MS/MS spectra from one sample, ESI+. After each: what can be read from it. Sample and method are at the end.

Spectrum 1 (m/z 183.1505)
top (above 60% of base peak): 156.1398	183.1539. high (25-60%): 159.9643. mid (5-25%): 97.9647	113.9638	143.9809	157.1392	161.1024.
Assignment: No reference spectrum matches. No formula scored well. Losses from the precursor: HCN to 156.1398. Low-mass fragments fit 156.1398 C9H18NO+. It comes off at 211 s.

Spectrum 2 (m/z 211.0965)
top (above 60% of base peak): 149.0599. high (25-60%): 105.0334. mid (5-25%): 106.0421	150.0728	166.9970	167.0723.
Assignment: Likely 2-(2-Hydroxyethoxy)ethyl benzoate, O=C(OCCOCCO)c1ccccc1 (C11H14O4, [M+H]+). It comes off at 217 s.
Peak assignments: 105.0334 C7H5O+ benzoyl; 149.0599 C9H9O2+ (*CCOC(=O)c1ccccc1)
Candidates for C11H14O4 [M+H]+, with the chance of each: 2-(2-Hydroxyethoxy)ethyl benzoate, O=C(OCCOCCO)c1ccccc1 (0.73); none of these (0.27)

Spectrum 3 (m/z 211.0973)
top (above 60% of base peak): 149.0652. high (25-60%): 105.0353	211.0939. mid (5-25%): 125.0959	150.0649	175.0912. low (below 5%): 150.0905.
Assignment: Composition C11H15O4+; not identified further. A better scan would help confirm this. Much of the strong signal is not assigned to this ion. It comes off at 220 s.

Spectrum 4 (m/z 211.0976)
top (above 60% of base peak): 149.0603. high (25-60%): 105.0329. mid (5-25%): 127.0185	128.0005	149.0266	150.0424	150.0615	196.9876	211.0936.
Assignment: Likely 2-(2-Hydroxyethoxy)ethyl benzoate, O=C(OCCOCCO)c1ccccc1 (C11H14O4, [M+H]+). It comes off at 252 s.
Peak assignments: 105.0329 C7H5O+ benzoyl; 149.0603 C9H9O2+ (*CCOC(=O)c1ccccc1)
Candidates for C11H14O4 [M+H]+, with the chance of each: 2-(2-Hydroxyethoxy)ethyl benzoate, O=C(OCCOCCO)c1ccccc1 (0.73); none of these (0.27)

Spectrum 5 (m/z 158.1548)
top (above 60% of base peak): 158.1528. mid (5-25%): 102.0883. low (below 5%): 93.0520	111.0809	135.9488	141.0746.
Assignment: Tentative composition C9H20NO+. A better scan would help confirm this. It comes off at 258 s.

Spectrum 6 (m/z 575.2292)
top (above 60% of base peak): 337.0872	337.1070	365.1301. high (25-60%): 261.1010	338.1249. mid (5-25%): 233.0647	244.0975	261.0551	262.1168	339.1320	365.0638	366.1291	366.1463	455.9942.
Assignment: Tentative composition C31H36NaO9+. A better scan would help confirm this. It comes off at 306 s.
Peak assignments: 339.1320 C22H20NaO2+

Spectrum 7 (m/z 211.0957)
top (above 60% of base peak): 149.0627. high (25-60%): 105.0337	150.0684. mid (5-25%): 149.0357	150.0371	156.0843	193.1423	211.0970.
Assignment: Composition C11H15O4+; not identified further. A better scan would help confirm this. Much of the strong signal is not assigned to this ion. It comes off at 320 s.

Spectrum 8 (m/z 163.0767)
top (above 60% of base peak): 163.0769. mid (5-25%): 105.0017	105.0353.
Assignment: Composition C10H11O2+; not identified further. A better scan would help confirm this. It comes off at 333 s.
Peak assignments: 105.0353 C7H5O+ loss of C3H6O; 163.0769 C10H11O2+ (precursor)
Candidates, with the chance of each: Benzoylacetone, CC(=O)CC(=O)c1ccccc1 as [M+H]+ (0.24); Allyl benzoate, C=CCOC(=O)c1ccccc1 as [M+H]+ (0.16); 3-hydroxypropyl benzoate, O=C(OCCCO)c1ccccc1 as [M+H-H2O]+ (0.04); none of these (0.56)

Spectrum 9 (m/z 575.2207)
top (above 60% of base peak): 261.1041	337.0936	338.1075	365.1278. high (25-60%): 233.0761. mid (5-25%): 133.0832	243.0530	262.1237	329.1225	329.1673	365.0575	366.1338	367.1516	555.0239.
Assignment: Tentative composition C31H36NaO9+. A better scan would help confirm this. Much of the strong signal is not assigned to this ion. It comes off at 343 s.

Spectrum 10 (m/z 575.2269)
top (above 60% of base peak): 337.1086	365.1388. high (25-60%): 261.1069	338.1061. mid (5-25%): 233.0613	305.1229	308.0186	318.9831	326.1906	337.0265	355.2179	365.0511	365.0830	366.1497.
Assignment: Likely formula C31H36O9 ([M+Na]+, ion C31H36NaO9+). A better scan would help confirm this. It comes off at 346 s.
Peak assignments: 261.1069 C13H18NaO4+; 337.1086 C20H17O5+

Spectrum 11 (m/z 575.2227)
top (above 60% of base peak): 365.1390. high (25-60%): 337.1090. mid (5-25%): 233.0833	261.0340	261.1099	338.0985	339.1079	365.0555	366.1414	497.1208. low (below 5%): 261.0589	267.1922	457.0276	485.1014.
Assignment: Likely formula C31H36O9 ([M+Na]+, ion C31H36NaO9+). A better scan would help confirm this. It comes off at 356 s.
Peak assignments: 233.0833 C13H13O4+; 337.1090 C20H17O5+

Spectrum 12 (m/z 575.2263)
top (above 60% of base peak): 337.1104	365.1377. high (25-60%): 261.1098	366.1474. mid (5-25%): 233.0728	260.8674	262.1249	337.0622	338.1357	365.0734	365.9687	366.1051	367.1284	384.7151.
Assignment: Tentative composition C31H36NaO9+. A better scan would help confirm this. It comes off at 358 s.
Peak assignments: 337.1104 C20H17O5+; 367.1284 C23H20NaO3+

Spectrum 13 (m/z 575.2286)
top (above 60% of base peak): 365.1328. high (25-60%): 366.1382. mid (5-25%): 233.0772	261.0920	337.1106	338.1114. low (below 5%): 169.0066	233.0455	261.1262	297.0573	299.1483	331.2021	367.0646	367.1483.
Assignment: Tentative composition C31H36NaO9+. A better scan would help confirm this. It comes off at 365 s.
Peak assignments: 233.0772 C11H14NaO4+; 337.1106 C20H17O5+; 365.1328 C20H22NaO5+; 367.1483 C20H24NaO5+

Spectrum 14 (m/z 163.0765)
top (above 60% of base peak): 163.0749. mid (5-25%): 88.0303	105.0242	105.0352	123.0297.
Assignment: Likely formula C10H10O2 ([M+H]+, ion C10H11O2+). A better scan would help confirm this. It comes off at 366 s.
Peak assignments: 105.0352 C7H5O+ loss of C3H6O; 163.0749 C10H11O2+ (precursor)
Candidates for C10H10O2 [M+H]+, with the chance of each: 3-methyl-2,4-benzodioxepine, CC1OC=c2ccccc2=CO1 (0.29); 1-(7-methoxycyclohepta-1,3,4,6-tetraen-1-yl)ethanone, COC1=CC=C=CC=C1C(C)=O (0.08); Benzoylacetone, CC(=O)CC(=O)c1ccccc1 (0.07); Allyl benzoate, C=CCOC(=O)c1ccccc1 (0.06); none of these (0.50)

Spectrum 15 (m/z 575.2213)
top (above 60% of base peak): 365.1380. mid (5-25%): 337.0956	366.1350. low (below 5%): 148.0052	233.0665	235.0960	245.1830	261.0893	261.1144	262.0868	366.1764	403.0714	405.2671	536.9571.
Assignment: Likely formula C31H36O9 ([M+Na]+, ion C31H36NaO9+). A better scan would help confirm this. It comes off at 366 s.
Peak assignments: 261.1144 C15H17O4+; 337.0956 C16H17O8+

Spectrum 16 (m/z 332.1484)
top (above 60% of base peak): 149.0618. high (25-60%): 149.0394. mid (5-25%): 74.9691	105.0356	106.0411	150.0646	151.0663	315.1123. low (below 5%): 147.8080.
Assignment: Tentative composition C18H22NO5+. A better scan would help confirm this. Much of the strong signal is not assigned to this ion. It comes off at 380 s.

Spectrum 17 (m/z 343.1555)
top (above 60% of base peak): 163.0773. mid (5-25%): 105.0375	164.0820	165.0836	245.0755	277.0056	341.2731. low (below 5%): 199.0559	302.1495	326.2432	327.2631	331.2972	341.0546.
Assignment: Tentative composition C20H23O5+. A better scan would help confirm this. Much of the strong signal is not assigned to this ion. It comes off at 402 s.

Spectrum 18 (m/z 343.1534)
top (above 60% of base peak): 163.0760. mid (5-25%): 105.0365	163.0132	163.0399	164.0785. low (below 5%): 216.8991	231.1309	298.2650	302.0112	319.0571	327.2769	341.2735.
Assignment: [M+H]+ of C20H22O5; probably Di(propylene glycol) dibenzoate, CC(COCC(C)OC(=O)c1ccccc1)OC(=O)c1ccccc1 or a near isomer. A better scan would help confirm this. It comes off at 404 s.
Peak assignments: 163.0399 C9H7O3+; 163.0760 C10H11O2+
Candidates for C20H22O5 [M+H]+, with the chance of each: Di(propylene glycol) dibenzoate, CC(COCC(C)OC(=O)c1ccccc1)OC(=O)c1ccccc1 (0.39); 2-(2-benzoyloxypropoxy)propyl benzoate, CC(COC(=O)c1ccccc1)OCC(C)OC(=O)c1ccccc1 (0.09); 3-(3-benzoyloxypropoxy)propyl benzoate, O=C(OCCCOCCCOC(=O)c1ccccc1)c1ccccc1 (0.08); 2-(1-benzoyloxypropan-2-yloxy)propyl benzoate, CC(COC(=O)c1ccccc1)OC(C)COC(=O)c1ccccc1 (0.07); none of these (0.37)

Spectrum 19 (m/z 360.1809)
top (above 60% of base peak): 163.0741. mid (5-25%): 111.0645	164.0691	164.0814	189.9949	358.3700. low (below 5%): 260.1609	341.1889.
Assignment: [M+NH4]+ of C20H22O5; probably Di(propylene glycol) dibenzoate, CC(COCC(C)OC(=O)c1ccccc1)OC(=O)c1ccccc1 or a near isomer. A better scan would help confirm this. It comes off at 405 s.
Peak assignments: 163.0741 C10H11O2+; 164.0691 C9H10NO2+
Candidates for C20H22O5 [M+NH4]+, with the chance of each: Di(propylene glycol) dibenzoate, CC(COCC(C)OC(=O)c1ccccc1)OC(=O)c1ccccc1 (0.46); 2-(2-benzoyloxypropoxy)propyl benzoate, CC(COC(=O)c1ccccc1)OCC(C)OC(=O)c1ccccc1 (0.19); 2-(1-benzoyloxypropan-2-yloxy)propyl benzoate, CC(COC(=O)c1ccccc1)OC(C)COC(=O)c1ccccc1 (0.09); 3-(3-benzoyloxypropoxy)propyl benzoate, O=C(OCCCOCCCOC(=O)c1ccccc1)c1ccccc1 (0.08); none of these (0.18)

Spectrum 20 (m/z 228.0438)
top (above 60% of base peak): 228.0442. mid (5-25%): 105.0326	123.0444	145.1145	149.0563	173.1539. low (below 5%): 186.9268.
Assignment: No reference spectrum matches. Tentative formulas, best first: C6H15NO4PS+ (score 0.09, explains 60%). It comes off at 405 s.

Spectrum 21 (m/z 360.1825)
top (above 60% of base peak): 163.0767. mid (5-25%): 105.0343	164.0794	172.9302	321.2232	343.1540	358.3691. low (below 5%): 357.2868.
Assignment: [M+NH4]+ of C20H22O5; a weak lead is Di(propylene glycol) dibenzoate, CC(COCC(C)OC(=O)c1ccccc1)OC(=O)c1ccccc1 or something close to it. A better scan would help confirm this. It comes off at 408 s.
Peak assignments: 105.0343 C7H5O+; 163.0767 C10H11O2+; 343.1540 C20H23O5+ loss of NH3
Candidates for C20H22O5 [M+NH4]+, with the chance of each: Di(propylene glycol) dibenzoate, CC(COCC(C)OC(=O)c1ccccc1)OC(=O)c1ccccc1 (0.26); 2-(2-benzoyloxypropoxy)propyl benzoate, CC(COC(=O)c1ccccc1)OCC(C)OC(=O)c1ccccc1 (0.09); 2-(1-benzoyloxypropan-2-yloxy)propyl benzoate, CC(COC(=O)c1ccccc1)OC(C)COC(=O)c1ccccc1 (0.08); 3-(3-benzoyloxypropoxy)propyl benzoate, O=C(OCCCOCCCOC(=O)c1ccccc1)c1ccccc1 (0.06); none of these (0.51)

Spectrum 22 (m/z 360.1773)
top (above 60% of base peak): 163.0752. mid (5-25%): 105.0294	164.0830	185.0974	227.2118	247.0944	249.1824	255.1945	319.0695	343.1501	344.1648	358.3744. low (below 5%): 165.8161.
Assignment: [M+NH4]+ of C20H22O5; a weak lead is Di(propylene glycol) dibenzoate, CC(COCC(C)OC(=O)c1ccccc1)OC(=O)c1ccccc1 or something close to it. It comes off at 413 s.
Peak assignments: 163.0752 C10H11O2+; 185.0974 C13H13O+; 247.0944 C14H15O4+; 343.1501 C20H23O5+ loss of NH3
Candidates for C20H22O5 [M+NH4]+, with the chance of each: Di(propylene glycol) dibenzoate, CC(COCC(C)OC(=O)c1ccccc1)OC(=O)c1ccccc1 (0.14); 2-(2-benzoyloxypropoxy)propyl benzoate, CC(COC(=O)c1ccccc1)OCC(C)OC(=O)c1ccccc1 (0.10); 2-(1-benzoyloxypropan-2-yloxy)propyl benzoate, CC(COC(=O)c1ccccc1)OC(C)COC(=O)c1ccccc1 (0.08); 3-(3-benzoyloxypropoxy)propyl benzoate, O=C(OCCCOCCCOC(=O)c1ccccc1)c1ccccc1 (0.07); none of these (0.61)

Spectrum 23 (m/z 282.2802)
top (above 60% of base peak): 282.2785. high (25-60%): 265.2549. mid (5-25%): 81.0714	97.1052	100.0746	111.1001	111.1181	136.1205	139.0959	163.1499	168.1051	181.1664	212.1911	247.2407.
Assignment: Tentative composition C18H36NO+. It comes off at 436 s.

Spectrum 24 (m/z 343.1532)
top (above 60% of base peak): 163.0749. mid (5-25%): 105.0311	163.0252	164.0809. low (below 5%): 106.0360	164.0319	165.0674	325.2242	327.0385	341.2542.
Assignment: Likely Di(propylene glycol) dibenzoate, CC(COCC(C)OC(=O)c1ccccc1)OC(=O)c1ccccc1 (C20H22O5, [M+H]+). A better scan would help confirm this. It comes off at 437 s.
Peak assignments: 163.0749 C10H11O2+ (*CC(C)OC(=O)c1ccccc1)
Candidates for C20H22O5 [M+H]+, with the chance of each: Di(propylene glycol) dibenzoate, CC(COCC(C)OC(=O)c1ccccc1)OC(=O)c1ccccc1 (0.75); 2-(2-benzoyloxypropoxy)propyl benzoate, CC(COC(=O)c1ccccc1)OCC(C)OC(=O)c1ccccc1 (0.04); none of these (0.21)

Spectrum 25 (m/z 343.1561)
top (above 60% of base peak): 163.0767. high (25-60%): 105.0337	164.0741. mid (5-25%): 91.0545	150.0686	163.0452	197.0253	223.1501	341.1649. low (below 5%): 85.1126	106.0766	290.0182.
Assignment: Tentatively Di(propylene glycol) dibenzoate, CC(COCC(C)OC(=O)c1ccccc1)OC(=O)c1ccccc1 (C20H22O5, [M+H]+). A better scan would help confirm this. It comes off at 439 s.
Peak assignments: 91.0545 C7H7+; 105.0337 C7H5O+; 163.0767 C10H11O2+; 223.1501 C17H19+
Candidates for C20H22O5 [M+H]+, with the chance of each: Di(propylene glycol) dibenzoate, CC(COCC(C)OC(=O)c1ccccc1)OC(=O)c1ccccc1 (0.55); 2-(2-benzoyloxypropoxy)propyl benzoate, CC(COC(=O)c1ccccc1)OCC(C)OC(=O)c1ccccc1 (0.09); 3-(3-benzoyloxypropoxy)propyl benzoate, O=C(OCCCOCCCOC(=O)c1ccccc1)c1ccccc1 (0.08); 2-(1-benzoyloxypropan-2-yloxy)propyl benzoate, CC(COC(=O)c1ccccc1)OC(C)COC(=O)c1ccccc1 (0.07); none of these (0.21)

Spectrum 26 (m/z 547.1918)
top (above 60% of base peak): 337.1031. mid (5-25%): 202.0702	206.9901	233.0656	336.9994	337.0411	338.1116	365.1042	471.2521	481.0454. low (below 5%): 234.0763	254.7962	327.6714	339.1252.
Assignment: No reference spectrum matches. Tentative formulas, best first: C26H31N2O11+ (score 0.11, explains 71%). It comes off at 447 s.

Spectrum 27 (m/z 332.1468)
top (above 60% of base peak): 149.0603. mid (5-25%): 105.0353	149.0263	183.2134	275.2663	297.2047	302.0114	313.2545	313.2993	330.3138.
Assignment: Composition C18H22NO5+; not identified further. A better scan would help confirm this. It comes off at 476 s.
Peak assignments: 105.0353 C7H5O+; 149.0603 C9H9O2+

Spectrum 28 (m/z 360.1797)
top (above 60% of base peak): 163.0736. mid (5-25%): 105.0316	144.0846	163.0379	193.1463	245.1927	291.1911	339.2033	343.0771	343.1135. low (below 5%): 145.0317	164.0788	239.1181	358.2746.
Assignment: Tentatively Di(propylene glycol) dibenzoate, CC(COCC(C)OC(=O)c1ccccc1)OC(=O)c1ccccc1 (C20H22O5, [M+NH4]+). A better scan would help confirm this. It comes off at 481 s.
Peak assignments: 105.0316 C7H5O+; 163.0379 C9H7O3+; 163.0736 C10H11O2+; 245.1927 C17H25O+
Candidates for C20H22O5 [M+NH4]+, with the chance of each: Di(propylene glycol) dibenzoate, CC(COCC(C)OC(=O)c1ccccc1)OC(=O)c1ccccc1 (0.56); 2-(2-benzoyloxypropoxy)propyl benzoate, CC(COC(=O)c1ccccc1)OCC(C)OC(=O)c1ccccc1 (0.10); 2-(1-benzoyloxypropan-2-yloxy)propyl benzoate, CC(COC(=O)c1ccccc1)OC(C)COC(=O)c1ccccc1 (0.05); 3-(3-benzoyloxypropoxy)propyl benzoate, O=C(OCCCOCCCOC(=O)c1ccccc1)c1ccccc1 (0.04); none of these (0.25)

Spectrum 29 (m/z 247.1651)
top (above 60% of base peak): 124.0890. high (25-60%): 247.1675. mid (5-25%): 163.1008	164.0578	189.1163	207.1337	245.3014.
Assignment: Tentative composition C12H19N6+. A better scan would help confirm this. Much of the strong signal is not assigned to this ion. It comes off at 492 s.

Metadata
Acquired on: maXis
Run type: blank
Method: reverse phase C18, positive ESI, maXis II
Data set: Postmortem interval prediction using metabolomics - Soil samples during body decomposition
